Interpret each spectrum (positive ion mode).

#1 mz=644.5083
{"x": [213.077, 214.080, 211.060, 229.068, 193.048, 185.081, 362.344, 195.066, 209.085, 536.326], "intensity": [100, 16, 13, 11, 8, 7, 6, 4, 4, 4], "label": ["C13H11NO2+•", "", "C10H11O5+", "", "C10H9O4+", "C9H13O4+", "", "", "", ""]}
Annotation: A weak lead: HexCer 30:1;O2, C36H69NO8, [M+H]+. A better scan would help confirm this. Estimated probability 0.66. RT = 10.3 min

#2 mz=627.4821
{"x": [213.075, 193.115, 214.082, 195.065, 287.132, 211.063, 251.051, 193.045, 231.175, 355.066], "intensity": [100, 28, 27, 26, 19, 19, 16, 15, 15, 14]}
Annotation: Ion formula probably C36H67O8+. This ion alone may not settle the call. Some main peaks are unassigned, so the spectrum may be mixed. RT = 10.3 min

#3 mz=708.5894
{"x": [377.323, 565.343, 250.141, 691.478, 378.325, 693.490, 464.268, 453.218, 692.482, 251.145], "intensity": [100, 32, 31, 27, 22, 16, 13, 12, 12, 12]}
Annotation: Ion formula probably C46H78NO4+. A better scan would help confirm this. Some main peaks are unassigned, so the spectrum may be mixed. RT = 10.4 min

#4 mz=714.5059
{"x": [433.306, 573.494, 575.502, 434.311, 574.494, 576.494, 239.243, 306.280, 267.126, 577.546], "intensity": [100, 59, 36, 32, 29, 24, 17, 14, 12, 12], "label": ["C23H46O5P+", "", "C37H67O4+", "", "C33H69NO4P+", "", "", "C20H36NO+", "C17H17NO2+•", ""]}
Annotation: Probably PE 34:3, C39H72NO8P, as [M+H]+. Estimated probability 0.75. RT = 10.4 min

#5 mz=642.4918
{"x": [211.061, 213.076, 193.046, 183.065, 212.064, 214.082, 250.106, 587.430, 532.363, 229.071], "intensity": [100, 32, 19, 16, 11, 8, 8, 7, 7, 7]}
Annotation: Ion formula probably C36H68NO8+. This ion alone may not settle the call. RT = 10.4 min

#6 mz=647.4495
{"x": [647.450, 535.326, 587.430, 211.060, 588.434, 475.305, 213.075, 474.295, 537.332, 195.063], "intensity": [100, 29, 28, 19, 13, 12, 11, 10, 10, 7], "label": ["precursor", "", "", "C10H11O5+", "", "", "C10H13O5+", "C26H43NaO6+•", "", "C8H12NaO4+"]}
Annotation: Ion formula probably C36H64NaO8+. A better scan would help confirm this. Estimated probability 0.71. RT = 10.4 min

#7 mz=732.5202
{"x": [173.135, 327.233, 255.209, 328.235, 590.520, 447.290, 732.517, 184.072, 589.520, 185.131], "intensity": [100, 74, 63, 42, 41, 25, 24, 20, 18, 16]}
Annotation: Ion formula C46H70NO6+; adduct and structure open. A better scan would help confirm this. RT = 10.4 min

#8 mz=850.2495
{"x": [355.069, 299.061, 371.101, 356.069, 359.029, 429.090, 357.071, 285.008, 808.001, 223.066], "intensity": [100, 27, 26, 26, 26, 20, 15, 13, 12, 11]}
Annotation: Reads as siloxane background ion. Estimated probability 0.95. RT = 10.4 min

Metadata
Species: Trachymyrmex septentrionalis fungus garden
Acquired on: maXis
Sample: extract: dichloromethane/methanol; method: C18 reversed phase, ESI, maXis Q-TOF; material: fungus garden
Dataset: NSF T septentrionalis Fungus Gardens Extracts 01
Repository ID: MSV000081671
